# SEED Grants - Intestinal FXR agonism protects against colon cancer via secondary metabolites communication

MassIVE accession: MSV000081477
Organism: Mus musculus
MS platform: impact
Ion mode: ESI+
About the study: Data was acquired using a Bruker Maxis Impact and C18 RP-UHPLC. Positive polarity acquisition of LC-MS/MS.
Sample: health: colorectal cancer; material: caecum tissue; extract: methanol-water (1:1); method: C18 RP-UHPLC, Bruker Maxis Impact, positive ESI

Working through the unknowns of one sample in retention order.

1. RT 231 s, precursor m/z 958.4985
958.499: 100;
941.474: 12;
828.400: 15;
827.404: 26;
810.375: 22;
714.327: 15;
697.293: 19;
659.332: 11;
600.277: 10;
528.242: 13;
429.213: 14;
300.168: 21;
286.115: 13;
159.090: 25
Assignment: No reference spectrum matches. No formula scored well. Mass differences fit NH3 to 941.474.

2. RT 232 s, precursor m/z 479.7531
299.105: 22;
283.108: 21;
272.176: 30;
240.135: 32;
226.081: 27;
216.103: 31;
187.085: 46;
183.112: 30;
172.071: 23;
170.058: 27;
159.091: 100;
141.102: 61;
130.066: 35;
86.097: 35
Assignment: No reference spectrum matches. No formula scored well. Small ions: 172.071 C6H10N3O3+, 159.091 C10H11N2+. Possible markers: 159.091 (tryptophan immonium).

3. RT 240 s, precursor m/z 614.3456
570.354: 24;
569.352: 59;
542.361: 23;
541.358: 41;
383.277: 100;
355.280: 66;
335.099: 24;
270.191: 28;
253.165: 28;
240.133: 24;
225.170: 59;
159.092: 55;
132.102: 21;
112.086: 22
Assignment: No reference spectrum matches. No formula scored well. Small ions: 132.102 C6H14NO2+.

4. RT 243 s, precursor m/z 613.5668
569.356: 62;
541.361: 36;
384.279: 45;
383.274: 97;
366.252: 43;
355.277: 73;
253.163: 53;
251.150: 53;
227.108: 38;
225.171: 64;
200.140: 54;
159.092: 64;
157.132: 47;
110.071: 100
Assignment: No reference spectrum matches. No formula scored well. Small ions: 110.071 C5H8N3+. Possible markers: 110.071 (histidine immonium).

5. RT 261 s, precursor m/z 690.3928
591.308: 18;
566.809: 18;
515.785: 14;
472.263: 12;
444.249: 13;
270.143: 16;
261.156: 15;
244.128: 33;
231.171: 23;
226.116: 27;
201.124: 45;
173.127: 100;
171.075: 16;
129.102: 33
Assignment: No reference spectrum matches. No formula scored well. Small ions: 171.075 C7H11N2O3+.

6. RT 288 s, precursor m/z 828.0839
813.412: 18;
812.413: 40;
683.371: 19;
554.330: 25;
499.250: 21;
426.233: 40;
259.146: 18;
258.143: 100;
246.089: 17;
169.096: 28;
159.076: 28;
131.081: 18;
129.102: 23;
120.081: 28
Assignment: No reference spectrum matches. No formula scored well. Small ions: 159.076 C6H11N2O3+, 129.102 C6H13N2O+, 120.081 C8H10N+. Possible markers: 120.081 (phenylalanine immonium).

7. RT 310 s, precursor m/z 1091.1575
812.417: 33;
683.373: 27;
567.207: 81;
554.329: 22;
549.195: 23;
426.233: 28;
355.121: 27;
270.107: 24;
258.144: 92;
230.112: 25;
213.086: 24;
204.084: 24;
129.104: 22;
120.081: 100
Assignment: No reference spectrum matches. No formula scored well. Small ions: 120.081 C8H10N+. Possible markers: 120.081 (phenylalanine immonium).

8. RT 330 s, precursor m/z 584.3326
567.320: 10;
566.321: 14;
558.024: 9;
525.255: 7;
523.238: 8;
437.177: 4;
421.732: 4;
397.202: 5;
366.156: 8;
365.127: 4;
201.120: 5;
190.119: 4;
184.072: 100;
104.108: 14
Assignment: Tentatively the lipid PC 22:5 (C30H50NO8P, [M+H]+). (p = 0.61)

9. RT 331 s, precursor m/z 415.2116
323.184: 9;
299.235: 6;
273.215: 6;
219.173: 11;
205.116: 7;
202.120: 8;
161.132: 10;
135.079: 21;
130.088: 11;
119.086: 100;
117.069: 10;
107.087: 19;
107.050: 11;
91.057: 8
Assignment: Ion formula probably C24H31O6+. (p = 0.54)

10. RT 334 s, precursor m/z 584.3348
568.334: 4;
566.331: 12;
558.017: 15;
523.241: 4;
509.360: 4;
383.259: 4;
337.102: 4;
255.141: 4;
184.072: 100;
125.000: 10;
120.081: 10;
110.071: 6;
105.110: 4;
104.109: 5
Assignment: Tentatively the lipid PC 22:5 (C30H50NO8P, [M+H]+). A better scan would help confirm this. (p = 0.57)

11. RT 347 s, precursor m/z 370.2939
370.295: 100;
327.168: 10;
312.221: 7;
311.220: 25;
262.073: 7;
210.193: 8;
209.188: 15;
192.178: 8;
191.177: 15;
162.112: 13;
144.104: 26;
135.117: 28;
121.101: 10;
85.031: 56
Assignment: Assigned ions: 311.220 C18H31O4+, 162.112 C7H16NO3+, 135.117 C10H15+. The ion is C21H40NO4+.

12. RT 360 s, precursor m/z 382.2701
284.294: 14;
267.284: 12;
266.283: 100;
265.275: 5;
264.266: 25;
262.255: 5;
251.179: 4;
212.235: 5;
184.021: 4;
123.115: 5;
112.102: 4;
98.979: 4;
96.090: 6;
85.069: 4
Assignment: The ion is C18H41NO5P+.

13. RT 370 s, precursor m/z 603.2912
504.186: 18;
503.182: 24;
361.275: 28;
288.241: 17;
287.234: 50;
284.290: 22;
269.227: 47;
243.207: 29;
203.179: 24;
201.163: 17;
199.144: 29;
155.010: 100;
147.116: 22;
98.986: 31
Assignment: Fragments: 287.234 C18H32NaO+, 203.179 C15H23+, 201.163 C15H21+, 147.116 C11H15+. Ion formula probably C34H44NaO8+. (p = 0.52)

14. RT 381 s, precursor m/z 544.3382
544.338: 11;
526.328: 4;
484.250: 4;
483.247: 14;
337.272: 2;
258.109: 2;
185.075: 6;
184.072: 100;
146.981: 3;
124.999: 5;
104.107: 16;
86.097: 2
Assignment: Main product ions: 184.072 C5H15NO4P+, 124.999 C2H6O4P+, 104.107 C5H14NO+. Probably LPC 20:4, C28H50NO7P, as [M+H]+. (p = 0.73)

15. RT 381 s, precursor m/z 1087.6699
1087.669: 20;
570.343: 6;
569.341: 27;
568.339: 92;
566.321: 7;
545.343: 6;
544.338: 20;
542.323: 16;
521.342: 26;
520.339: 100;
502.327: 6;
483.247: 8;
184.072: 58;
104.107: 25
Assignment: The ion is C56H101N2O14P2+. A better scan would help confirm this. Much of the strong signal is not assigned to this ion.

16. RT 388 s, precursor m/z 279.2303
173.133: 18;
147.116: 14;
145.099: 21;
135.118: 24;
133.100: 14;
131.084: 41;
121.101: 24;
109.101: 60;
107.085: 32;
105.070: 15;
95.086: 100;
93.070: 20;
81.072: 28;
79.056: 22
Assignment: Probably FA 18:3, C18H30O2, as [M+H]+. (p = 0.79)

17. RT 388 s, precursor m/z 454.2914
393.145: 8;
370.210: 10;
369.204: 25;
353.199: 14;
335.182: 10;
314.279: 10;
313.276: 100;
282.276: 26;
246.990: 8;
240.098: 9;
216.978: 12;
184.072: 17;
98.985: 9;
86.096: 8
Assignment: The ion is C21H45NO7P+.

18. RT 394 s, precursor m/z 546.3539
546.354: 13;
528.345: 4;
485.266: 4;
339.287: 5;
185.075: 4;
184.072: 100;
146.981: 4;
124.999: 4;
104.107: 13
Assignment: Probably LPC 20:3, C28H52NO7P, as [M+H]+. (p = 0.73)

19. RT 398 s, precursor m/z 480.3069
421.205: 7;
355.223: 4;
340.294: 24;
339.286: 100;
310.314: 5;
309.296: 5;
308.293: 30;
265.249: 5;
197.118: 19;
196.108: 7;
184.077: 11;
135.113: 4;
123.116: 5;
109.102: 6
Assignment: The ion is C23H47NO7P+. Likely class: Glycerophospholipids. A better scan would help confirm this. (p = 0.98)

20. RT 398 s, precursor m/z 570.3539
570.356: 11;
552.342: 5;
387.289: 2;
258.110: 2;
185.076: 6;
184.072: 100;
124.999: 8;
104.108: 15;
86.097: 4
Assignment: Probably LPC 22:5, C30H52NO7P, as [M+H]+. (p = 0.89)

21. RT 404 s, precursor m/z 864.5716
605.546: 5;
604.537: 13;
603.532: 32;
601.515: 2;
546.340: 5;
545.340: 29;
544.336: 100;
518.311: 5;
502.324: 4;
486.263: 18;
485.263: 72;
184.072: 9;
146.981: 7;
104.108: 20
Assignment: Ion formula probably C48H83NO10P+. A better scan would help confirm this. (p = 0.78)

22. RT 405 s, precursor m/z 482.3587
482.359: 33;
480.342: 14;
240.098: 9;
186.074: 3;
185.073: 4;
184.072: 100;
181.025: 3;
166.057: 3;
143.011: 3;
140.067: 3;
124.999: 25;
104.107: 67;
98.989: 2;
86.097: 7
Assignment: Probably LPC O-16:0, C24H52NO6P, as [M+H]+.

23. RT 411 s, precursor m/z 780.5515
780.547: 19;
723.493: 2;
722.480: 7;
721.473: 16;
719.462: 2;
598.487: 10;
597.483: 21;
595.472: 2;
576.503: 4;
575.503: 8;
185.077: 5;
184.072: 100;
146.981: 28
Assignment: Ion formula probably C42H80NNaO8P+. Likely class: Glycerophospholipids. (p = 0.62)

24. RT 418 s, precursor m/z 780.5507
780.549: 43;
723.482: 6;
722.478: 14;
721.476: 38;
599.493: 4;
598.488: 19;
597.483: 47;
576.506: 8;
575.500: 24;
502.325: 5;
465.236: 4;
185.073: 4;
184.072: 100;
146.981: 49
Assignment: Fragment formulas: 721.476 C39H71NaO8P+, 146.981 C2H5NaO4P+. Ion formula probably C42H80NNaO8P+. (p = 0.62)

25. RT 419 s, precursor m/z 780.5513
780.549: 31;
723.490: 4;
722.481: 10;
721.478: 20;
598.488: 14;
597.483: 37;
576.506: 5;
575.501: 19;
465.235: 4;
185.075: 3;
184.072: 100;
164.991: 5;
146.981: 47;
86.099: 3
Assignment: Main product ions: 721.478 C39H71NaO8P+, 146.981 C2H5NaO4P+. Ion formula probably C42H80NNaO8P+. Likely class: Glycerophospholipids. (p = 0.62)

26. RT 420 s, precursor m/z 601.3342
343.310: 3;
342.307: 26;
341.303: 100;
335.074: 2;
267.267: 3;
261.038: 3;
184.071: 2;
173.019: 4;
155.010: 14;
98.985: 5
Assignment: Probably LPI 18:0, C27H53O12P, as [M+H]+. (p = 0.78)

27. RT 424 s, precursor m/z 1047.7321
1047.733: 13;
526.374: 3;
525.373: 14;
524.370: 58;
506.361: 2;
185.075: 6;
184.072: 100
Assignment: Ion formula probably C52H109N2O14P2+. Likely class: Glycerophospholipids. (p = 0.80)

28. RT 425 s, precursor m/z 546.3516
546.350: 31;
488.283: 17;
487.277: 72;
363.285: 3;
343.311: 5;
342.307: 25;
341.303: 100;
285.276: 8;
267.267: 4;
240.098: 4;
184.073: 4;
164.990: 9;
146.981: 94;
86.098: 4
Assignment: Probably LPC 18:0, C26H54NO7P, as [M+Na]+. (p = 0.76)

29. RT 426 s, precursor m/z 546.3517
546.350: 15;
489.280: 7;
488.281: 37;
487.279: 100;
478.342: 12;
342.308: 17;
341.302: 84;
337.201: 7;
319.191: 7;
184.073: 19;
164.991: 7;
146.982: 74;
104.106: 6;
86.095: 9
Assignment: Tentatively the lipid LPC 18:0 (C26H54NO7P, [M+Na]+). (p = 0.51)
